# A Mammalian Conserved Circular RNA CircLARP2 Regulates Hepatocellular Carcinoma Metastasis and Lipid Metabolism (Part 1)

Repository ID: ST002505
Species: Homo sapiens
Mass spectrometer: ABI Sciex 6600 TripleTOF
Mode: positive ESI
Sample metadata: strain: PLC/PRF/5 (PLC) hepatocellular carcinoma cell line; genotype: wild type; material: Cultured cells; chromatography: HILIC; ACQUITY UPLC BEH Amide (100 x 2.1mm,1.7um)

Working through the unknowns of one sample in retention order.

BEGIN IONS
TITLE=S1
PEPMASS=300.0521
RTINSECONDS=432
130.0444 100
179.0303 80 C7H8NaO4+
122.0266 60 C3H8NO2S+
130.0509 60 C5H8NO3+
131.0431 60
177.0278 60
74.0229 40 C2H4NO2+
85.0379 40
112.0352 40
112.0471 40
END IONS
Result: Tentative composition C10H15NNaO6S+. This ion alone may not settle the call. Confidence 0.80.

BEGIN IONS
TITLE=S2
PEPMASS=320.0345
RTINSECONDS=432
275.0170 100
167.0392 33
199.0174 33 C7H7N2O3S+
201.0287 33 C5H10N2NaO3S+
141.9888 22
167.0519 22
230.9904 22 C7H7N2O3S2+ loss of CH8NNaO2
231.9867 22
232.9916 22
97.0242 11
END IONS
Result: The ion is C8H15N3NaO5S2+. This ion alone may not settle the call. Confidence 0.98.

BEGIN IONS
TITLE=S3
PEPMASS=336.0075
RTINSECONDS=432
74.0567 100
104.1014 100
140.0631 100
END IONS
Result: The ion is C8H15KN3O5S2+. This ion alone may not settle the call. Some main peaks are unassigned, so the spectrum may be mixed.

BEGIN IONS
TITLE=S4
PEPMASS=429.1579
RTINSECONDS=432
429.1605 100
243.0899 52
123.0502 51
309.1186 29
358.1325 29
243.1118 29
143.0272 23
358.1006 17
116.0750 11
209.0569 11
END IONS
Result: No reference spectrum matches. No formula scored well.

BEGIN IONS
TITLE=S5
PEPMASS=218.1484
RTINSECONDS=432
84.0818 100 C5H10N+
98.9872 22
112.1187 22
144.1016 15 C7H14NO2+ loss of C2H6N2O
58.0634 7
59.0170 7
85.0303 7
106.0910 7
122.9848 7
129.1472 7
END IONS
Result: Tentative composition C9H20N3O3+. Confidence 0.73. The spectrum may be mixed.

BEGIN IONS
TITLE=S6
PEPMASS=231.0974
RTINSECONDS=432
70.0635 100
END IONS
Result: Tentative composition C9H15N2O5+. A better scan would help confirm this.

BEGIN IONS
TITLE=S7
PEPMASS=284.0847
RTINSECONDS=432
155.0420 100 C4H8N2NaO3+
122.0314 67 C3H5N3NaO+
163.0175 67
267.0524 67
69.0275 33
86.9864 33
97.0257 33 C3H6NaO2+
98.0193 33
104.9967 33
110.0659 33
END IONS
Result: Ion C9H15N3NaO6+, likely [M+Na]+ of C9H15N3O6; structure open. This ion alone may not settle the call. Confidence 0.82.

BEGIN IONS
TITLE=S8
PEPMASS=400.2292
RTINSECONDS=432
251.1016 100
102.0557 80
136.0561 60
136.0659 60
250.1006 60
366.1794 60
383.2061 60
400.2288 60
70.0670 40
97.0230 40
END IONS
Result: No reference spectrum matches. No formula scored well. By mass alone: 102.0557 C4H8NO2+. The spectrum may be mixed.

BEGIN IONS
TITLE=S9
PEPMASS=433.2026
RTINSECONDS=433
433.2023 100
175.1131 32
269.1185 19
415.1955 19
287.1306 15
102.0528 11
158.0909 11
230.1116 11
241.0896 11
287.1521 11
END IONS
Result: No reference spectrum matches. Ranked ion formulas (unconfirmed): C19H30N4NaO6+, score 0.19.

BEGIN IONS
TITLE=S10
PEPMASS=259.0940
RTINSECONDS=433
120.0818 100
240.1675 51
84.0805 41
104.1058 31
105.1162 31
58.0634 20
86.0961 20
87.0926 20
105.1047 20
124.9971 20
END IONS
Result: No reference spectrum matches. No formula scored well. By mass alone: 104.1058 C5H14NO+, 87.0926 C4H11N2+, 86.0961 C5H12N+, 84.0805 C5H10N+.

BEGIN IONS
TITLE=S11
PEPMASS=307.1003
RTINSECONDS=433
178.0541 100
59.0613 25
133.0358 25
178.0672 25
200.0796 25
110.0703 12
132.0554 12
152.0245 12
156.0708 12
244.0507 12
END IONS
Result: The ion is C11H16N4NaO5+. This ion alone may not settle the call.

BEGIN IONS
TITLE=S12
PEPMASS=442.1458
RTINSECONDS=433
295.0953 100
70.0647 40 C4H8N+
104.1044 40
383.0878 40
END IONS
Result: Tentative composition C19H20N7O6+. Confidence 0.52.
Candidates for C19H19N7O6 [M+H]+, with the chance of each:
folic acid, Nc1nc(=O)c2nc(CNc3ccc(C(=O)NC(CCC(=O)O)C(=O)O)cc3)cnc2[nH]1, p=0.30
not listed, p=0.70

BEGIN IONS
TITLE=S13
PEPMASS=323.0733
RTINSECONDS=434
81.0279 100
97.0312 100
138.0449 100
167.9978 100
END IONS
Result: Ion C11H16KN4O5+, likely [M+K]+ of C11H16N4O5; structure open. Likely class: Carboxylic acids and derivatives. This ion alone may not settle the call. Confidence 0.80.

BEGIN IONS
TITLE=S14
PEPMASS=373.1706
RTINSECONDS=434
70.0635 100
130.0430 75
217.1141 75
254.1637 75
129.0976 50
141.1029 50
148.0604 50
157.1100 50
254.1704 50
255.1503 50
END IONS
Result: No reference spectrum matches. No formula scored well. By mass alone: 141.1029 C7H13N2O+. The spectrum may be mixed.

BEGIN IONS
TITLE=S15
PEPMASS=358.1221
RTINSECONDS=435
244.1625 100
70.0658 48 C4H8N+
101.1081 36 C5H13N2+
123.0549 36 C6H7N2O+
147.1044 36
84.0830 24
123.0440 24 C7H7O2+
129.0992 24
130.0845 24
143.0239 24
END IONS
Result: Tentative composition C12H21N3NaO8+. This ion alone may not settle the call. Confidence 0.86. The spectrum may be mixed.

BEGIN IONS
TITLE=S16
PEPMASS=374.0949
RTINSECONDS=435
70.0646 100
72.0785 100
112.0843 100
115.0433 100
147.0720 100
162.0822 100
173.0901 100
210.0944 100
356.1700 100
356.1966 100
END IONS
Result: Tentative composition C12H21KN3O8+. This ion alone may not settle the call.

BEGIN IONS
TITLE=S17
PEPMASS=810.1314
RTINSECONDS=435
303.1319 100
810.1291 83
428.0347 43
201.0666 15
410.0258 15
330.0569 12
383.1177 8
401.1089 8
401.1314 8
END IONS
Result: Ion C23H39N7O17P3S+, likely [M+H]+ of C23H38N7O17P3S; structure open. Likely class: Fatty Acyls. Confidence 0.95.
Candidates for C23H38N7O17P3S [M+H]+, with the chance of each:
Acetyl-CoA, CC(=O)SCCNC(=O)CCNC(=O)C(O)C(C)(C)COP(=O)(O)OP(=O)(O)OCC1OC(n2cnc3c(N)ncnc32)C(O)C1OP(=O)(O)O, p=0.15
CC(C)(COP(=O)(O)OP(=O)(O)OCC1OC(n2cnc3c(N)ncnc32)C(O)C1OP(=O)(O)O)C(O)C(=O)NCCC(=O)NCCSCC=O, p=0.09
CC(=O)SCCNC(=O)CCNC(=O)C(O)C(C)(C)COP(=O)(O)OP(=O)(O)OCC1OC(n2cnc3c(N)ncnc32)C(OP(=O)(O)O)C1O, p=0.08
not listed, p=0.68

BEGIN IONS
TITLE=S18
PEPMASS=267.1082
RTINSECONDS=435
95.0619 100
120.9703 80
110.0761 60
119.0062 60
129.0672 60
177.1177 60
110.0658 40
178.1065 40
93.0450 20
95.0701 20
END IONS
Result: The ion is C11H15N4O4+. This ion alone may not settle the call. Some main peaks are unassigned, so the spectrum may be mixed. The spectrum may be mixed.

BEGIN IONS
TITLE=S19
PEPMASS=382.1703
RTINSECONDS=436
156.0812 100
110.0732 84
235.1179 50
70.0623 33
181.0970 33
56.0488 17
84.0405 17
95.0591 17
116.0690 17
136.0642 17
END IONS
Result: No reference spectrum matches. No formula scored well. By mass alone: 156.0812 C11H10N+, 56.0488 C3H6N+.

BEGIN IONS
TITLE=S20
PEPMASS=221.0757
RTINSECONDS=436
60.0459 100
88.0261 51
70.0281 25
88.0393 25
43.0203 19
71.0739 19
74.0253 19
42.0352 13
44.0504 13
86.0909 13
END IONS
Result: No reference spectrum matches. No formula scored well. By mass alone: 88.0393 C3H6NO2+, 70.0281 C3H4NO+, 44.0504 C2H6N+, 42.0352 C2H4N+.

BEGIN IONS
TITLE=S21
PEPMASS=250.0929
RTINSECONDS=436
97.0271 100
136.0593 49
250.0893 18
135.0498 8
41.0399 6 C3H5+
69.0310 6
74.0640 6
100.0216 6
116.0145 6
117.0172 6
END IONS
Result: The ion is C10H12N5O3+. Confidence 0.99.
Candidates, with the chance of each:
Adenosine, Nc1ncnc2c1ncn2C1OC(CO)C(O)C1O as [M+H-H2O]+, p=0.30
Nc1ncnc2c1ncn2C1OC(CO)=CC1O as [M+H]+, p=0.06
not listed, p=0.64

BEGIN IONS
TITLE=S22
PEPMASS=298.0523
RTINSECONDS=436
177.0335 100 C5H9N2O3S+
131.0448 64 C4H7N2O3+
130.0493 58 C5H8NO3+
122.0267 39 C3H8NO2S+
85.0380 25
92.0163 22 C2H6NOS+
112.0412 18
55.0163 10
179.0511 10
84.0457 10 C4H6NO+
END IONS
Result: [M+H]+ of C8H15N3O5S2; probably Cystinylglycine, NC(CSSCC(N)C(=O)NCC(=O)O)C(=O)O or a near isomer. Likely class: Carboxylic acids and derivatives. Confidence 0.82.
Candidates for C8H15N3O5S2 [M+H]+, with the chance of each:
Cystinylglycine, NC(CSSCC(N)C(=O)NCC(=O)O)C(=O)O, p=0.82
NCC(=O)NC(CSSCC(N)C(=O)O)C(=O)O, p=0.04
not listed, p=0.14

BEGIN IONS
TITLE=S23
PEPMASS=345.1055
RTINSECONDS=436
173.0938 100
127.0873 100 C6H11N2O+
156.0654 16 C7H10NO3+
44.0504 11 C2H6N+
70.0623 11
196.0609 7 C9H10NO4+
62.0607 4 C2H8NO+
84.0534 4
110.0569 4
112.0724 4
END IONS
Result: Ion C10H22N2O9P+, likely [M+H]+ of C10H21N2O9P; structure open. Confidence 0.79.
Candidates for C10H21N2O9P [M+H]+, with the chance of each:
NC(CCC(=O)NCCOP(=O)(O)OCC(O)CO)C(=O)O (in silico), p=0.20
not listed, p=0.80

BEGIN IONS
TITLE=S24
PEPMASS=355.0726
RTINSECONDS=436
177.0298 100 C8H5N2O3+
131.0448 60 C4H7N2O3+
136.0609 60 C4H10NO4+
179.0511 60
250.1026 60 C8H16N3O6+
130.0461 48
97.0257 36
250.0915 36
76.0165 24
76.0410 24
END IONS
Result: Tentatively Cys-Gly disulfide, NC(CSSCC(N)C(=O)NCC(=O)O)C(=O)NCC(=O)O or a related isomer (C10H18N4O6S2, [M+H]+). Confidence 0.68.
Candidates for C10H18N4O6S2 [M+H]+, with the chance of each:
Cys-Gly disulfide, NC(CSSCC(N)C(=O)NCC(=O)O)C(=O)NCC(=O)O, p=0.68
not listed, p=0.32

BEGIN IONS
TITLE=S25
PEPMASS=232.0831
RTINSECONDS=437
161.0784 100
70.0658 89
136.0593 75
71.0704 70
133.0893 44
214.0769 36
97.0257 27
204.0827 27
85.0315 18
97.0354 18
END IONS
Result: The ion is C10H10N5O2+. This ion alone may not settle the call. Some main peaks are unassigned, so the spectrum may be mixed.

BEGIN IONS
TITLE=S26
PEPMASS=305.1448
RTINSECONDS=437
159.0782 100
113.0699 80 C5H9N2O+
70.0611 60
84.0509 40
115.0841 40
116.0645 40
130.0478 40
225.0809 40 C5H13N4O6+ loss of C6H8
84.0354 20
102.0528 20
END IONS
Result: [M+H]+ of C11H20N4O6; best candidate, uncertain: gamma-glutamylcitrulline, NC(=O)NCCCC(NC(=O)CCC(N)C(=O)O)C(=O)O. Confidence 0.59.
Candidates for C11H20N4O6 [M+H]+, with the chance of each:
gamma-glutamylcitrulline, NC(=O)NCCCC(NC(=O)CCC(N)C(=O)O)C(=O)O, p=0.59
not listed, p=0.41

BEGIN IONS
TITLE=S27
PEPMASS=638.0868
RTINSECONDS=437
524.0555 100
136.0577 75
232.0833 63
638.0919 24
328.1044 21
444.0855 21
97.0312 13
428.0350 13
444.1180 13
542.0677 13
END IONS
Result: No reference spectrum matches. Ranked ion formulas (unconfirmed): C22H22F2N3O17+, score 0.17.

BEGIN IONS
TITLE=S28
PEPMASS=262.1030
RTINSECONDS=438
84.0432 100 C4H6NO+
76.0386 64 C2H6NO2+
97.0257 32
184.9677 21
83.0580 19
130.0526 14
133.0552 12
142.0459 11
134.0475 9
96.0399 9
END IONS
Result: Ion C9H16N3O6+, likely [M+H]+ of C9H15N3O6; structure open. Likely class: Carboxylic acids and derivatives. A better scan would help confirm this. Confidence 0.90.
Candidates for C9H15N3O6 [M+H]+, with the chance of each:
NC(CCC(=O)NCC(=O)NCC(=O)O)C(=O)O, p=0.17
not listed, p=0.83

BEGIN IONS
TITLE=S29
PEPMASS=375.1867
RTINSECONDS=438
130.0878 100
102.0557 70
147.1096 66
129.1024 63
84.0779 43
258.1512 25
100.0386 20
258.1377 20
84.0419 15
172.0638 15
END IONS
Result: Tentative composition C15H27N4O7+. A better scan would help confirm this.

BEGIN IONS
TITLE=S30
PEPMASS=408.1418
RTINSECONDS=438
150.0540 100 C8H8NO2+
138.0582 54 C4H12NO2S+
104.0542 49
139.0556 44
168.0671 39
133.0341 36
84.0444 21 C4H6NO+
169.0724 21
70.0646 17 C4H8N+
126.0535 17 C6H8NO2+
END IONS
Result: Ion C15H26N3O8S+, likely [M+H]+ of C15H25N3O8S; structure open. Confidence 0.75.
Candidates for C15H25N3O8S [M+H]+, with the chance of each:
gamma-Glutamyl-gamma-glutamyl-methionine, CSCCC(NC(=O)CCC(NC(=O)CCC(N)C(=O)O)C(=O)O)C(=O)O, p=0.22
Glu-Glu-Met, CSCCC(NC(=O)C(CCC(=O)O)NC(=O)C(N)CCC(=O)O)C(=O)O, p=0.08
CSCCC(NC(=O)C(CCC(=O)O)NC(=O)CCC(N)C(=O)O)C(=O)O (in silico), p=0.05
not listed, p=0.65

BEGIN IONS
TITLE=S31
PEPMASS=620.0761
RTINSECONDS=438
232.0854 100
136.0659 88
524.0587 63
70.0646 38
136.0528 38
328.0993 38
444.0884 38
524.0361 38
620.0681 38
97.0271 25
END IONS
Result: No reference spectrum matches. Ranked ion formulas (unconfirmed): C19H28NO18P2+, score 0.17. By mass alone: 70.0646 C4H8N+.

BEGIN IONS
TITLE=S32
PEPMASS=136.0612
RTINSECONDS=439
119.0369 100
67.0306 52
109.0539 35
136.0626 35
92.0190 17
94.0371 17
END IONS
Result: The ion is C5H6N5+.

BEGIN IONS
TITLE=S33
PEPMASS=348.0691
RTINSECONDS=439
136.0593 100 C4H10NO4+
97.0271 8
END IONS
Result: [M+H]+ of C10H14N5O7P; best candidate, uncertain: adenosine 5'-monophosphate, Nc1ncnc2c1ncn2C1OC(COP(=O)(O)O)C(O)C1O. Confidence 0.69.
Candidates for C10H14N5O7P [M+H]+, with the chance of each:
adenosine 5'-monophosphate, Nc1ncnc2c1ncn2C1OC(COP(=O)(O)O)C(O)C1O, p=0.69
2'-Adenylic acid, Nc1ncnc2c1ncn2C1OC(CO)C(O)C1OP(=O)(O)O, p=0.04
3'-AMP, Nc1ncnc2c1ncn2C1OC(CO)C(OP(=O)(O)O)C1O, p=0.03
not listed, p=0.24

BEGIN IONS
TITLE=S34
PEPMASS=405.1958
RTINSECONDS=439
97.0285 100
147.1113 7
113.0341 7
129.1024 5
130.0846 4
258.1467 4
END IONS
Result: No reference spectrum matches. Ranked ion formulas (unconfirmed): C16H29N4O8+, score 0.12. By mass alone: 147.1113 C6H15N2O2+. The spectrum may be mixed.
